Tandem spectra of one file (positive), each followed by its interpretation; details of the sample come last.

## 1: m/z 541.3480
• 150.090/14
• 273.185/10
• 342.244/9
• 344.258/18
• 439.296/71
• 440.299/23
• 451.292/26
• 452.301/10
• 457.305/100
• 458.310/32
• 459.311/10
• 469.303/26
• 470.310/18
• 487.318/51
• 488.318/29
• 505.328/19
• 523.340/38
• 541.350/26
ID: Ion C28H49N2O8+, likely [M+H]+ of C28H48N2O8; structure open. Estimated probability 0.74. RT 5.4 min.
Peaks:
  541.350: C28H49N2O8+ precursor
  505.328: C28H45N2O6+ loss of 2 H2O
  487.318: C28H43N2O5+ loss of 3 H2O
  470.310: C25H44NO7+ loss of C3H5NO
  457.305: C27H41N2O4+ loss of CH8O4
  452.301: C25H42NO6+ loss of C3H7NO2
  451.292: C25H41NO6+•
  439.296: C27H39N2O3+
  344.258: C22H34NO2+
  273.185: C18H25O2+

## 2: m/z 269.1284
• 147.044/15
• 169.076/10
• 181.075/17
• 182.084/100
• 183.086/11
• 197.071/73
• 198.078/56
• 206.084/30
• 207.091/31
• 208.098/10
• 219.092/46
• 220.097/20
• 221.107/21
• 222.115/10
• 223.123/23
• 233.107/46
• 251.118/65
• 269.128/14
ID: Tentatively 5-(9H-pyrido[3,4-b]indol-1-yl)pent-2-ene-1,5-diol, OCC=CCC(O)c1nccc2c1[nH]c1ccccc12 or a related isomer (C16H16N2O2, [M+H]+). Likely class: Harmala alkaloids. Estimated probability 0.50. RT 3.7 min.
Candidates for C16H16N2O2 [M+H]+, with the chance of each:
  5-(9H-pyrido[3,4-b]indol-1-yl)pent-2-ene-1,5-diol, OCC=CCC(O)c1nccc2c1[nH]c1ccccc12, p=0.40
  [(2R,5S)-5-(9H-pyrido[3,4-b]indol-1-yl)oxolan-2-yl]methanol, OCC1CCC(c2nccc3c2[nH]c2ccccc23)O1, p=0.08
  C=C(CO)CC(O)c1nccc2c1[nH]c1ccccc12 (in silico), p=0.04
  none of these, p=0.48
Peaks:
  269.128: C16H17N2O2+ precursor
  251.118: C16H15N2O+ loss of H2O
  233.107: C16H13N2+ loss of 2 H2O
  223.123: C15H15N2+ loss of CH2O2
  221.107: C15H13N2+ loss of CH4O2
  219.092: C15H11N2+ loss of CH6O2
  207.091: C14H11N2+ loss of C2H6O2
  206.084: C14H10N2+•
  198.078: C12H10N2O+•
  197.071: C12H9N2O+ loss of C4H8O
  182.084: C12H10N2+•
  169.076: C11H9N2+
  147.044: C9H7O2+

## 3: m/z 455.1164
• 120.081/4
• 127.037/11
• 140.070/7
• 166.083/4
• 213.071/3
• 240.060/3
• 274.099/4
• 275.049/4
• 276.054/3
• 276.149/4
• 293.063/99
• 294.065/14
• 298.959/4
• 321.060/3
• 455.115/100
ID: Ion C18H24NaO12+, likely [M+Na]+ of C18H24O12; structure open. A better scan would help confirm this. Estimated probability 0.89. RT 0.7 min.
Candidates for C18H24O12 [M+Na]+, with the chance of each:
  Griselinoside, COC(=O)C1=COC(OC2OC(CO)C(O)C(O)C2O)C2C(C(=O)OC)CC(=O)C12, p=0.23
  Asperulosidic acid, CC(=O)OCC1=CC(O)C2C(C(=O)O)=COC(OC3OC(CO)C(O)C(O)C3O)C12, p=0.08
  none of these, p=0.69
Peaks:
  455.115: C18H24NaO12+ precursor
  293.063: C12H14NaO7+
  127.037: C4H8NaO3+

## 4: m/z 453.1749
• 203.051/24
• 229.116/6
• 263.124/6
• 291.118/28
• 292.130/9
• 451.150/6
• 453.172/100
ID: Ion formula probably C20H30NaO10+. Estimated probability 0.90. RT 4.2 min.
Candidates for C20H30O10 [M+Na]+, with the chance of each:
  CC(C=CC(=O)O)=CC=CCC(OC1OC(CO)C(O)C(O)C1O)C(C)CC(=O)O, p=0.06
  CC=C1C(OC2OC(CO)C(O)C(O)C2O)OC=C(C(C)=O)C1CC(=O)OCCC, p=0.04
  none of these, p=0.90
Peaks:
  453.172: C20H30NaO10+ precursor
  292.130: C16H20O5+•
  291.118: C14H20NaO5+
  263.124: C13H20NaO4+

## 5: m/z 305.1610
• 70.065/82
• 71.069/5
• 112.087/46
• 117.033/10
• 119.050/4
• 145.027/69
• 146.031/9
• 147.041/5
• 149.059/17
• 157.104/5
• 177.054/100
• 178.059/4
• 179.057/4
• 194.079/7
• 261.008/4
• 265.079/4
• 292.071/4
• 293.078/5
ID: Ion C15H21N4O3+, likely [M+H]+ of C15H20N4O3; structure open. Estimated probability 0.79. RT 3.7 min.
Candidates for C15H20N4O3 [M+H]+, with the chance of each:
  COc1cc(C=CC(=O)NC2CCCN2C(=N)N)ccc1O (in silico), p=0.17
  COc1ccc(C=CC(=O)NC2CCCN2C(=N)N)cc1O, p=0.06
  none of these, p=0.77
Peaks:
  177.054: C10H9O3+
  149.059: C9H9O2+
  145.027: C9H5O2+
  117.033: C8H5O+
  112.087: C5H10N3+
  70.065: C4H8N+

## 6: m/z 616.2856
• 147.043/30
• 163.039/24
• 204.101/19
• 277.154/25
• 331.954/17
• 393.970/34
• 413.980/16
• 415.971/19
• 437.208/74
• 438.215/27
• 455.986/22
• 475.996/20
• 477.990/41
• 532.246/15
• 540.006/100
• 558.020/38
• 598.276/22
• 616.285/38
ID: Mass differences fit H2O to 598.276. No confident formula. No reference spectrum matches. RT 3.8 min.

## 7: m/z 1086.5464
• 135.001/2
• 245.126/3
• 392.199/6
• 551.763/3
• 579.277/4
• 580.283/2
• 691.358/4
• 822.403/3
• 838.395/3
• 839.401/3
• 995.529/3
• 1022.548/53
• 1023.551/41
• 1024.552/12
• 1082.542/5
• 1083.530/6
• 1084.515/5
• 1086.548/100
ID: Ion formula probably C57H77N9NaO9S+. RT 7.1 min.

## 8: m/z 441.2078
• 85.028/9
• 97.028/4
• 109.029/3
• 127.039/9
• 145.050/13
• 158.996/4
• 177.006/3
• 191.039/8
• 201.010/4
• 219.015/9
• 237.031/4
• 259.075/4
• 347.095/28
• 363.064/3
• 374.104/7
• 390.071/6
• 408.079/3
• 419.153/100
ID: Ion formula probably C17H33N2O11+. Much of the strong signal is not assigned to this ion. RT 1.3 min.

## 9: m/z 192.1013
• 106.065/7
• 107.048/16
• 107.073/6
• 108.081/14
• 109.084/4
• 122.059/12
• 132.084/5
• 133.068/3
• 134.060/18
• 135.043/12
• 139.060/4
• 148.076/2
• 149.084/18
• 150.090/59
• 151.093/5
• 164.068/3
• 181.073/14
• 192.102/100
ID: The ion is C11H14NO2+. A better scan would help confirm this. Estimated probability 0.92. RT 3.2 min.
Peaks:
  192.102: C11H14NO2+ precursor
  150.090: C9H12NO+ loss of C2H2O
  149.084: C9H11NO+•
  148.076: C9H10NO+ loss of C2H4O
  135.043: C8H7O2+ loss of C3H7N
  134.060: C8H8NO+ loss of C3H6O
  122.059: C7H8NO+ loss of C4H6O
  108.081: C7H10N+ loss of C4H4O2
  107.048: C7H7O+ loss of C4H7NO
  106.065: C7H8N+ loss of C4H6O2

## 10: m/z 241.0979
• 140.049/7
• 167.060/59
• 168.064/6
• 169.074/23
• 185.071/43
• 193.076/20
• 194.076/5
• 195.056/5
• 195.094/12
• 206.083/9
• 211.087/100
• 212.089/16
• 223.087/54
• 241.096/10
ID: Mass differences fit H2O to 223.087, CH2O to 211.087. No confident formula. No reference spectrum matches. RT 4.8 min.

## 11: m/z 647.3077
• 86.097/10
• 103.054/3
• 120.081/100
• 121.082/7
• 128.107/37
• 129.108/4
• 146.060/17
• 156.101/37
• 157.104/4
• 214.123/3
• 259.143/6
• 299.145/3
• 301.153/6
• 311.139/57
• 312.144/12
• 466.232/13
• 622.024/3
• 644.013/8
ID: Fragments with one fitting formula: 120.081 C8H10N+, 86.097 C5H12N+. No confident formula. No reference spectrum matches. RT 4.9 min.

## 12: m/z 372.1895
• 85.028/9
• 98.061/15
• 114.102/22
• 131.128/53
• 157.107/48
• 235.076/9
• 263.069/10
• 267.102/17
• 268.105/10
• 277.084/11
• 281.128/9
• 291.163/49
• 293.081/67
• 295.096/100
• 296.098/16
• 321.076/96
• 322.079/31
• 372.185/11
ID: Fragments with one fitting formula: 131.128 C5H15N4+, 114.102 C5H12N3+, 85.028 C4H5O2+. No confident formula. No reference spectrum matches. RT 3.4 min.

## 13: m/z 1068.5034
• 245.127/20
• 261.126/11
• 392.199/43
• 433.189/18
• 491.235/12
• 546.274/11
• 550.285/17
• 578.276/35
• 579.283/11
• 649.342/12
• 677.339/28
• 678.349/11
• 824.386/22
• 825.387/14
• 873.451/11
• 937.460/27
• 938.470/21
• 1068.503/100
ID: Ion C55H74N9O9S2+, likely [M+H]+ of C55H73N9O9S2; structure open. Estimated probability 0.83. RT 6.7 min.
Candidates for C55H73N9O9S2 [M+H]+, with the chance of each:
  Cyclolinopeptide I, CSCCC1NC(=O)C(C(C)C)NC(=O)C(Cc2c[nH]c3ccccc23)NC(=O)C(Cc2ccccc2)NC(=O)C(Cc2ccccc2)NC(=O)C2CCCN2C(=O)C(CC[S+](C)[O-])NC(=O)C(CC(C)C)NC1=O, p=0.27
  CCC(C)C1NC(=O)C(CC[S+](C)[O-])NC(=O)C(C(C)C)NC(=O)C(Cc2c[nH]c3ccccc23)NC(=O)C(Cc2ccccc2)NC(=O)C(Cc2ccccc2)NC(=O)C2CCCN2C(=O)C(CCSC)NC1=O (in silico), p=0.11
  CSCCC1N=C(O)C(CC(C)C)N=C(O)C(CC[S+](C)[O-])N=C(O)C(C(C)C)N=C(O)C(Cc2c[nH]c3ccccc23)N=C(O)C(Cc2ccccc2)N=C(O)C(Cc2ccccc2)N=C(O)C2CCCN2C1=O, p=0.04
  none of these, p=0.58
Peaks:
  1068.503: C55H74N9O9S2+ precursor
  245.127: C14H17N2O2+

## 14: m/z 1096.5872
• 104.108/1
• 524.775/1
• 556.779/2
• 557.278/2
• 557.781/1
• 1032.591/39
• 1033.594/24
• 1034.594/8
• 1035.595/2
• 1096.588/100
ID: Ion formula probably C56H83N9NaO10S+. RT 6.6 min.

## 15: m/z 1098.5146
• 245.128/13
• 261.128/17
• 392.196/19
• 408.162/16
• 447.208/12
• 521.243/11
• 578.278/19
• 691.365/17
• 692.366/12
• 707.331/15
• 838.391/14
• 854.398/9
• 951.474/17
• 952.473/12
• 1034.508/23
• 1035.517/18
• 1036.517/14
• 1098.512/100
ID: The ion is C56H76N9O10S2+. Likely class: Carboxylic acids and derivatives. Estimated probability 0.92. RT 6.3 min.
Peaks:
  1098.512: C56H76N9O10S2+ precursor
  261.128: C19H17O+

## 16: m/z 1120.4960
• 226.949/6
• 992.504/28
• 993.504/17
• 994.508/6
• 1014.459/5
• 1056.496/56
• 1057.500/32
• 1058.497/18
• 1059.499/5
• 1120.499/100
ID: Tentatively CCC(C)C1NC(=O)C(Cc2c[nH]c3ccccc23)NC(=O)C(Cc2ccccc2)NC(=O)C(Cc2ccccc2)NC(=O)C2CCCN2C(=O)C(CC[S+](C)[O-])NC(=O)C(CC(C)C)NC(=O)C(CC[S+](C)[O-])NC1=O or a related isomer (C56H75N9O10S2, [M+Na]+). Estimated probability 0.52. RT 6.3 min.
Candidates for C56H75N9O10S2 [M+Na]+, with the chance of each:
  CCC(C)C1NC(=O)C(Cc2c[nH]c3ccccc23)NC(=O)C(Cc2ccccc2)NC(=O)C(Cc2ccccc2)NC(=O)C2CCCN2C(=O)C(CC[S+](C)[O-])NC(=O)C(CC(C)C)NC(=O)C(CC[S+](C)[O-])NC1=O, p=0.20
  Cyclolinopeptide G, CCC(C)C1NC(=O)C(Cc2c[nH]c3ccccc23)NC(=O)C(Cc2ccccc2)NC(=O)C(Cc2ccccc2)NC(=O)C2CCCN2C(=O)C(CC[S+](C)[O-])NC(=O)C(C(C)CC)NC(=O)C(CC[S+](C)[O-])NC1=O, p=0.04
  none of these, p=0.76

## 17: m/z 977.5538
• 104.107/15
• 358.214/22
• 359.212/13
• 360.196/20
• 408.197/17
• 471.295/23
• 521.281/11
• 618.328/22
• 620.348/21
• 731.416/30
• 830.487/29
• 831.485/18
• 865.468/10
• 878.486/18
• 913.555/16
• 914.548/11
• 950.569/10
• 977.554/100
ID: Tentatively Cyclolinopeptide E, CCC(C)C1NC(=O)C(Cc2ccccc2)NC(=O)C(C(C)CC)NC(=O)C2CCCN2C(=O)C(Cc2ccccc2)NC(=O)C(C(C)C)NC(=O)C(C(C)CC)NC(=O)C(CC[S+](C)[O-])NC1=O or a related isomer (C51H76N8O9S, [M+H]+). Likely class: Carboxylic acids and derivatives. Estimated probability 0.52. RT 6.9 min.
Candidates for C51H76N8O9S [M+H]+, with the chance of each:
  CCC(C)C1N=C(O)C(Cc2ccccc2)N=C(O)C(CC(C)C)N=C(O)C2CCCN2C(=O)C(Cc2ccccc2)N=C(O)C(C(C)C)N=C(O)C(CC(C)C)N=C(O)C(CC[S+](C)[O-])N=C1O, p=0.30
  Cyclolinopeptide E, CCC(C)C1NC(=O)C(Cc2ccccc2)NC(=O)C(C(C)CC)NC(=O)C2CCCN2C(=O)C(Cc2ccccc2)NC(=O)C(C(C)C)NC(=O)C(C(C)CC)NC(=O)C(CC[S+](C)[O-])NC1=O, p=0.10
  none of these, p=0.60
Peaks:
  977.554: C51H77N8O9S+ precursor
  914.548: C51H74N6O9+•
  865.468: C49H65N6O6S+
  104.107: C5H14NO+

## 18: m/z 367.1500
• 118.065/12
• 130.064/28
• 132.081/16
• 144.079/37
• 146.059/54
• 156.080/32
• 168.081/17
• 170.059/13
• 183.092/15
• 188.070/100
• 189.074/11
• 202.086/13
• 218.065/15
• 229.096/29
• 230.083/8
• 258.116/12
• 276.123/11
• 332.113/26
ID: [M+H]+ of C17H22N2O7, probably 1-beta-D-Glucopyranosyl-L-tryptophan, NC(Cc1cn(C2OC(CO)C(O)C(O)C2O)c2ccccc12)C(=O)O. Likely class: Nucleoside and nucleotide analogues. Estimated probability 0.71. RT 1.3 min.
Candidates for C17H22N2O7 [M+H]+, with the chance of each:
  1-beta-D-Glucopyranosyl-L-tryptophan, NC(Cc1cn(C2OC(CO)C(O)C(O)C2O)c2ccccc12)C(=O)O, p=0.71
  Tryptophan 2-C-mannoside, NC(Cc1c(C2OC(CO)C(O)C(O)C2O)[nH]c2ccccc12)C(=O)O, p=0.09
  none of these, p=0.20
Peaks:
  332.113: C17H18NO6+ loss of H2O + NH3
  276.123: C15H18NO4+ loss of C2H5NO3
  229.096: C13H13N2O2+
  218.065: C8H12NO6+
  202.086: C12H12NO2+
  188.070: C11H10NO2+
  183.092: C12H11N2+
  170.059: C11H8NO+
  168.081: C12H10N+
  156.080: C11H10N+
  132.081: C9H10N+
  130.064: C9H8N+ indolylmethyl (quinolinium)
  118.065: C8H8N+

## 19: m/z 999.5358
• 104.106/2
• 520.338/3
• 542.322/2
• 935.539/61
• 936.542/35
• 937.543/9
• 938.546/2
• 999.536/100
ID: Ion formula probably C51H76N8NaO9S+. RT 6.9 min.

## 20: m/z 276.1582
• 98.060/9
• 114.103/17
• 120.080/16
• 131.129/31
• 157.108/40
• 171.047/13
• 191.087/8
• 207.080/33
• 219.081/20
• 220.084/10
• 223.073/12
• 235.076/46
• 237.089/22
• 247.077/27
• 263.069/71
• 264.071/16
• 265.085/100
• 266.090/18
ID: Fragments with one fitting formula: 157.108 C6H13N4O+, 131.129 C5H15N4+, 98.060 C5H8NO+. No confident formula. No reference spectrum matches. RT 3.7 min.

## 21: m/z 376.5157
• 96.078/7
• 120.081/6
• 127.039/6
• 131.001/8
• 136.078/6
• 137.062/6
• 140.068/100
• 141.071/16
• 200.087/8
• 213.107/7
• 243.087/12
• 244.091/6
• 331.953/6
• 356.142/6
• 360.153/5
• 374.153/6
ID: Fragments with one fitting formula: 127.039 C6H7O3+, 120.081 C8H10N+. No confident formula. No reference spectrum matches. RT 3.6 min.

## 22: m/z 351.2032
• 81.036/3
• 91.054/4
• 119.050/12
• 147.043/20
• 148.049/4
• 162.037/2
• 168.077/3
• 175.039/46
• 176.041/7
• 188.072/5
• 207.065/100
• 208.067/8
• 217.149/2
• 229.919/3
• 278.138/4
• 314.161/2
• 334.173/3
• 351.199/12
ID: Ion C17H27N4O4+, likely [M+H]+ of C17H26N4O4; structure open. Likely class: Cinnamic acids and derivatives. Estimated probability 0.83. RT 3.6 min.
Candidates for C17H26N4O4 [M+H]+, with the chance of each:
  CNC(=N)NCCCCNC(=O)C=Cc1cc(OC)c(O)c(OC)c1 (in silico), p=0.11
  none of these, p=0.89
Peaks:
  351.199: C17H27N4O4+ precursor
  207.065: C11H11O4+
  175.039: C10H7O3+
  147.043: C9H7O2+
  119.050: C8H7O+

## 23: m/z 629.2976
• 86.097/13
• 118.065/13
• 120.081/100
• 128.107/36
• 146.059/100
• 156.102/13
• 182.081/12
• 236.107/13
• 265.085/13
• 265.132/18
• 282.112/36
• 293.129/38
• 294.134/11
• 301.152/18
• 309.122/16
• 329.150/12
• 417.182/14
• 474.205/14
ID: Fragments with one fitting formula: 156.102 C8H14NO2+, 128.107 C7H14NO+, 120.081 C8H10N+, 118.065 C8H8N+. No confident formula. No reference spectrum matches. RT 5.4 min.

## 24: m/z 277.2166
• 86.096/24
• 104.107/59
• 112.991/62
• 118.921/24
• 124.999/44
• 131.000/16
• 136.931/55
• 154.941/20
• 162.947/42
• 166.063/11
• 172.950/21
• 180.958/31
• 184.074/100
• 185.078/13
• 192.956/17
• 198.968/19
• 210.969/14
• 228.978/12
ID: Fragments with one fitting formula: 86.096 C5H12N+. No confident formula. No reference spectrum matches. RT 6.9 min.

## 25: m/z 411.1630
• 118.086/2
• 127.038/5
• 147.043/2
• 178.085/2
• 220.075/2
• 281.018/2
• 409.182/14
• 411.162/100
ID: The ion is C18H28NaO9+. A better scan would help confirm this. RT 3.4 min.

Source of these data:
Source given for the study: food metagenome
Acquired on: maXis
Preparation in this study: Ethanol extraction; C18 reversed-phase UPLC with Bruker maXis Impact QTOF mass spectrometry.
Extract: ethanol
Material: food
Method: C18 RP-UPLC, Bruker maXis Impact QTOF
Study: ONR - Human Diet - QTOF
Tags: food
